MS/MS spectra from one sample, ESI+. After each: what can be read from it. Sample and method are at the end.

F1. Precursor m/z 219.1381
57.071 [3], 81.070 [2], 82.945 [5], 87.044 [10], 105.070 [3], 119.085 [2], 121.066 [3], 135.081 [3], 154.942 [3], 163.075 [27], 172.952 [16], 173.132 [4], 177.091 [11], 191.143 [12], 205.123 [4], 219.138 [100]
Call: Tentative composition C14H19O2+. RT = 212 s.
Peak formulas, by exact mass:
  219.138: C14H19O2+ (precursor)
  205.123: C13H17O2+ loss of CH2
  191.143: C13H19O+ loss of CO
  177.091: C11H13O2+ loss of C3H6
  173.132: C13H17+ loss of CH2O2
  163.075: C10H11O2+ loss of C4H8
  135.081: C9H11O+ loss of C5H8O
  121.066: C8H9O+ loss of C6H10O
  119.085: C9H11+ loss of C5H8O2
  105.070: C8H9+ loss of C6H10O2
  87.044: C4H7O2+ loss of C10H12
  81.070: C6H9+ loss of C8H10O2
  57.071: C4H9+ loss of C10H10O2

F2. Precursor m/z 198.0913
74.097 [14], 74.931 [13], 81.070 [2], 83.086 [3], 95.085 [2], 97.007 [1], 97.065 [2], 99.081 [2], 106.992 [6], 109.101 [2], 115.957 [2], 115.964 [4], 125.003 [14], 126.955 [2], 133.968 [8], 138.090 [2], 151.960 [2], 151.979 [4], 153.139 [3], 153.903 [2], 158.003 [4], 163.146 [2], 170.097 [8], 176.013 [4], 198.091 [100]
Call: Probably not a sample metabolite as such: calcium adduct ion, CaC7H16N3O+. RT = 210 s

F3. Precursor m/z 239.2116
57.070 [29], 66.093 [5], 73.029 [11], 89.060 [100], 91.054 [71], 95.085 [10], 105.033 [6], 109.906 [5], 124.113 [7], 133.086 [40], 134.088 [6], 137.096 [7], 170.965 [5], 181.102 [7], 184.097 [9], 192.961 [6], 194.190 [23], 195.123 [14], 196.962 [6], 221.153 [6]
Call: Tentative composition C14H27N2O+. A better scan would help confirm this. Much of the strong signal is not assigned to this ion. RT = 214 s

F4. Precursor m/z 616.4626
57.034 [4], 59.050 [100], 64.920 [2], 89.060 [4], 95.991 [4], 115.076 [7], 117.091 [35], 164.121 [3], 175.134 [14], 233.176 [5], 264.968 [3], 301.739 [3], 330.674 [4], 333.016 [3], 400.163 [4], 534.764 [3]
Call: Likely PPG (10), CC(O)COC(C)COC(C)COC(C)COC(C)COC(C)COC(C)COC(C)COC(C)COC(C)CO (C30H62O11, [M+NH4]+). RT = 222 s.
Peak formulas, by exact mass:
  233.176: C12H25O4+
  175.134: C9H19O3+
  117.091: C6H13O2+
  115.076: C6H11O2+
  89.060: C4H9O2+ (*COC(C)CO)
  59.050: C3H7O+
Structure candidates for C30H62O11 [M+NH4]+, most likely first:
  80% PPG (10), CC(O)COC(C)COC(C)COC(C)COC(C)COC(C)COC(C)COC(C)COC(C)COC(C)CO
  6% CC(O)COC(C)COC(C)COC(C)COC(C)COCC(C)OCC(C)OCC(C)OCC(C)OCC(C)O
  14% something else

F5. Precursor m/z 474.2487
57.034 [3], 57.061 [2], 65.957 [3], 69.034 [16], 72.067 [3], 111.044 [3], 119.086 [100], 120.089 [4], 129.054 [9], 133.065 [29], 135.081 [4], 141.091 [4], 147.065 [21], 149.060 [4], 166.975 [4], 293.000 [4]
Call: Candidate ion formulas, none certain: C26H36NO7+, score 0.58; C19H41NO10P+, score 0.08. Under C26H36NO7+: fragments: 149.060 C9H9O2+, 147.065 C6H11O4+, 135.081 C9H11O+, 133.065 C9H9O+, 129.054 C6H9O3+, 119.086 C9H11+, 69.034 C4H5O+. RT = 210 s

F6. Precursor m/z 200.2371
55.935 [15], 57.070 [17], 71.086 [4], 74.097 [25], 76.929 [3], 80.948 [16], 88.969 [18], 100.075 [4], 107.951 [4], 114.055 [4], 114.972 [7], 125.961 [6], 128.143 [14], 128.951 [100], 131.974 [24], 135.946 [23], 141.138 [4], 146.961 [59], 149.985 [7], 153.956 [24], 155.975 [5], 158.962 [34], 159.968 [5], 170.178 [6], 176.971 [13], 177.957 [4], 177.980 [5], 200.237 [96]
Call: Tentative composition C13H30N+. Much of the strong signal is not assigned to this ion. RT = 220 s

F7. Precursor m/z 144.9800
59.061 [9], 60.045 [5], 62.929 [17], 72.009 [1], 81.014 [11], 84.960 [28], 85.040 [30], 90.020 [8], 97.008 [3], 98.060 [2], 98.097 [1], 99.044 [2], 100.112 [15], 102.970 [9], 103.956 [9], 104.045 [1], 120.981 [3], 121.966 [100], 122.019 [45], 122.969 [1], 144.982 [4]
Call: Mass differences fit C2H4O2 to 84.960. RT = 222 s

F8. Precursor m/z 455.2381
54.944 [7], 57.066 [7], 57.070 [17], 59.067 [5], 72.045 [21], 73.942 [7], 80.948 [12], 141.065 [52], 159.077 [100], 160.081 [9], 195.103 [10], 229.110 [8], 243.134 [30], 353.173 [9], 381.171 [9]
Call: Fragments with one fitting formula: 141.065 C6H9N2O2+, 72.045 C3H6NO+, 57.070 C4H9+. Candidate ion formulas, none certain: C22H35N2O8+, score 0.23. RT = 218 s

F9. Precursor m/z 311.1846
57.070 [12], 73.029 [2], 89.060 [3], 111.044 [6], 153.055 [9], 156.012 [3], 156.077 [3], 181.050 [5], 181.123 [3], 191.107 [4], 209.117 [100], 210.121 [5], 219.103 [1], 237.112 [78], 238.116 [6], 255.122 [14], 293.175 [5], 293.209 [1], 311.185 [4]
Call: Ion C17H27O5+, likely [M+H]+ of C17H26O5; structure open. RT = 217 s.
Peak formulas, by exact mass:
  311.185: C17H27O5+ (precursor)
  293.175: C17H25O4+ loss of H2O
  255.122: C13H19O5+ loss of C4H8
  237.112: C13H17O4+ loss of C4H10O
  209.117: C12H17O3+ loss of C5H10O2
  191.107: C12H15O2+ loss of C5H12O3
  181.050: C9H9O4+ loss of C8H18O
  153.055: C8H9O3+ loss of C9H18O2
  111.044: C6H7O2+
  57.070: C4H9+

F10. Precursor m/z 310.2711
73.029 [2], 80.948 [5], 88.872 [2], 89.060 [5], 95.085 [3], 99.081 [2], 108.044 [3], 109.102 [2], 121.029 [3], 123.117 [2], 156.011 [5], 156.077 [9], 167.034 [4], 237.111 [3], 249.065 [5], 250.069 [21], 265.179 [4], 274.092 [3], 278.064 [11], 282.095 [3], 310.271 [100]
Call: Tentative composition C17H37NNaO2+. Another ion of the same compound would help confirm this. RT = 223 s

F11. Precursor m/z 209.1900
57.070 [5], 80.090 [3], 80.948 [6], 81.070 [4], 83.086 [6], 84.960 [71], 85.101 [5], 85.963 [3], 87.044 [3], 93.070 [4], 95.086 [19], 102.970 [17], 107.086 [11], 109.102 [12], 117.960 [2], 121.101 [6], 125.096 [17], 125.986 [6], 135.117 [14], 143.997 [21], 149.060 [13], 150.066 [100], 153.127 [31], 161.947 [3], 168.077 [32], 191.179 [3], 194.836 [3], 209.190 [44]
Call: Composition C14H25O+; not identified further. Much of the strong signal is not assigned to this ion. RT = 224 s

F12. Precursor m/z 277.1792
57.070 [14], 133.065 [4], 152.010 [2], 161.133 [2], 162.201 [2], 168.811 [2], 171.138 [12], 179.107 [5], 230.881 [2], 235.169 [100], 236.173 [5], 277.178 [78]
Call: Tentatively (2,6-ditert-butyl-4-formylphenyl) acetate, CC(=O)Oc1c(C(C)(C)C)cc(C=O)cc1C(C)(C)C or a related isomer (C17H24O3, [M+H]+). RT = 214 s.
Peak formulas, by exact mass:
  277.178: C17H25O3+ (precursor)
  235.169: C15H23O2+ loss of C2H2O
  179.107: C11H15O2+ loss of C6H10O
  171.138: C10H19O2+ loss of C7H6O
  57.070: C4H9+
Structure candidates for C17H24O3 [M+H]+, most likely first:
  21% (2,6-ditert-butyl-4-formylphenyl) acetate, CC(=O)Oc1c(C(C)(C)C)cc(C=O)cc1C(C)(C)C
  5% (2,4-ditert-butyl-6-formylphenyl) acetate, CC(=O)Oc1c(C=O)cc(C(C)(C)C)cc1C(C)(C)C
  3% (3,6-ditert-butyl-2-formylphenyl) acetate, CC(=O)Oc1c(C(C)(C)C)ccc(C(C)(C)C)c1C=O
  3% CC(=O)OC=C1C=C(C(C)(C)C)C(=O)C(C(C)(C)C)=C1
  68% something else

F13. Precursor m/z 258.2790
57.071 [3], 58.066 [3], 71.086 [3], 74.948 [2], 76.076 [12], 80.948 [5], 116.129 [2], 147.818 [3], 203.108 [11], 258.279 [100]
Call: Tentative composition C16H36NO+. RT = 224 s

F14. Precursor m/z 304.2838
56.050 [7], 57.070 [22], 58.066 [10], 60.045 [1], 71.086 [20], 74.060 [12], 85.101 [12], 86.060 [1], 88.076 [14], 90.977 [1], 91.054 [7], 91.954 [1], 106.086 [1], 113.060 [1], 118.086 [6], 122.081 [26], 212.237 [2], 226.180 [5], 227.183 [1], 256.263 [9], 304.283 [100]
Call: Ion C17H38NO3+, likely [M+H]+ of C17H37NO3; structure open. Class: Organonitrogen compounds. RT = 215 s.
Peak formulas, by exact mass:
  304.283: C17H38NO3+ (precursor)
  256.263: C16H34NO+ loss of CH4O2
  212.237: C14H30N+ loss of C3H8O3
  122.081: C4H12NO3+ loss of C13H26
  118.086: C5H12NO2+ loss of C12H26O
  91.054: C7H7+
  88.076: C4H10NO+
  86.060: C4H8NO+
  85.101: C6H13+
  74.060: C3H8NO+
  71.086: C5H11+
  58.066: C3H8N+
  57.070: C4H9+
  56.050: C3H6N+
Structure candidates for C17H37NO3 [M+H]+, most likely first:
  49% N,N-bis(2-hydroxyethyl)tridecan-1-amine oxide, CCCCCCCCCCCCC[N+]([O-])(CCO)CCO
  51% something else

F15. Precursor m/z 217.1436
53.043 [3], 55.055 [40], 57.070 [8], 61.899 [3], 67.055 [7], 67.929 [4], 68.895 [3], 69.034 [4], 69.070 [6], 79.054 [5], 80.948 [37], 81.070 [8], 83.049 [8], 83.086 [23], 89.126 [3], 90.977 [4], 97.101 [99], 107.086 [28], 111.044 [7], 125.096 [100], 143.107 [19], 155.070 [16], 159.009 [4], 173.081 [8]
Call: A weak lead: MG 8:0;O, C11H22O5, [M+H-H2O]+. RT = 220 s.
Peak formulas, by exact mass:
  173.081: C8H13O4+ loss of C3H8
  155.070: C8H11O3+ loss of C3H10O
  143.107: C8H15O2+ loss of C3H6O2
  125.096: C8H13O+ loss of C3H8O3
  111.044: C6H7O2+ loss of C5H14O2
  107.086: C8H11+ loss of C3H10O4
  97.101: C7H13+ loss of C4H8O4
  83.086: C6H11+ loss of C5H10O4
  83.049: C5H7O+ loss of C6H14O3
  81.070: C6H9+ loss of C5H12O4
  79.054: C6H7+ loss of C5H14O4
  69.070: C5H9+ loss of C6H12O4
  69.034: C4H5O+ loss of C7H16O3
  67.055: C5H7+ loss of C6H14O4
  57.070: C4H9+ loss of C7H12O4
  55.055: C4H7+ loss of C7H14O4

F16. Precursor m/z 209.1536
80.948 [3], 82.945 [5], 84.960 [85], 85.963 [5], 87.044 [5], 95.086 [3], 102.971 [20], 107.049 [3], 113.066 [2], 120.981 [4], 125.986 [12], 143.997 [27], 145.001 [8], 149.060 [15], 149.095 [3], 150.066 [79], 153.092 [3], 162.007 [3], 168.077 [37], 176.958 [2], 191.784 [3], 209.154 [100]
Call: Composition C13H21O2+; not identified further. A better scan would help confirm this. Much of the strong signal is not assigned to this ion. RT = 217 s

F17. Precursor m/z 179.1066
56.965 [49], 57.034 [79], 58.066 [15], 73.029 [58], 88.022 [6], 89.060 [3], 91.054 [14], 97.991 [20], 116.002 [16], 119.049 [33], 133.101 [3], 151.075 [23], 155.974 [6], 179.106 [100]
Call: Ion C11H15O2+, likely [M+H]+ of C11H14O2; structure open. RT = 216 s.
Peak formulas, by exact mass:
  179.106: C11H15O2+ (precursor)
  151.075: C9H11O2+ loss of C2H4
  119.049: C8H7O+ loss of C3H8O
  91.054: C7H7+ loss of C4H8O2
  73.029: C3H5O2+ loss of C8H10
  57.034: C3H5O+ loss of C8H10O
Structure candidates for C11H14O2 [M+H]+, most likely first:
  10% 1-(4-ethoxyphenyl)propan-1-one, CCOc1ccc(C(=O)CC)cc1
  90% something else

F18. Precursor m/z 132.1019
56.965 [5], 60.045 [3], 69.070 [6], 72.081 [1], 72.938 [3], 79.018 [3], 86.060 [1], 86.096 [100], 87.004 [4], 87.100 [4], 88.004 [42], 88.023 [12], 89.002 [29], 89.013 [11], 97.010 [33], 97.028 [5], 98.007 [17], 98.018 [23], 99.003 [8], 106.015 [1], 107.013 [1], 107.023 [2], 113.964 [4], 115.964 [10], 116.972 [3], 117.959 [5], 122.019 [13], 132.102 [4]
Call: Composition C6H14NO2+; not identified further. A better scan would help confirm this. Much of the strong signal is not assigned to this ion. RT = 217 s

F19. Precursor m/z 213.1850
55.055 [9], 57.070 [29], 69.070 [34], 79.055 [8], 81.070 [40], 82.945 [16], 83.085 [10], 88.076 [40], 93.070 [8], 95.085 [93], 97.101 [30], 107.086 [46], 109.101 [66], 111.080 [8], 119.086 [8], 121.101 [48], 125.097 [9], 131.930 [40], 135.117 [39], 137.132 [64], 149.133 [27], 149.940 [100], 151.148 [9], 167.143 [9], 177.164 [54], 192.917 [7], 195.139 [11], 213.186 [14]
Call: Ion C13H25O2+, likely [M+H]+ of C13H24O2; structure open. RT = 220 s.
Peak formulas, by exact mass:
  213.186: C13H25O2+ (precursor)
  177.164: C13H21+ loss of 2 H2O
  167.143: C11H19O+ loss of C2H6O
  151.148: C11H19+ loss of C2H6O2
  149.133: C11H17+ loss of C2H8O2
  137.132: C10H17+ loss of C3H8O2
  135.117: C10H15+ loss of C3H10O2
  125.097: C8H13O+ loss of C5H12O
  111.080: C7H11O+ loss of C6H14O
  109.101: C8H13+ loss of C5H12O2
  107.086: C8H11+ loss of C5H14O2
  97.101: C7H13+ loss of C6H12O2
  95.085: C7H11+ loss of C6H14O2
  93.070: C7H9+ loss of C6H16O2
  83.085: C6H11+ loss of C7H14O2
  81.070: C6H9+ loss of C7H16O2
  79.055: C6H7+ loss of C7H18O2
  69.070: C5H9+ loss of C8H16O2
  57.070: C4H9+ loss of C9H16O2
  55.055: C4H7+ loss of C9H18O2

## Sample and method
Source given for the study: environmental samples
MS platform: Q Exactive
Preparation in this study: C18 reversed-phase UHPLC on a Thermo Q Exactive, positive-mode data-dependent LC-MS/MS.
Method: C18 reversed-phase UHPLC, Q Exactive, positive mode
Study: EMP 500 Metabolomics
Repository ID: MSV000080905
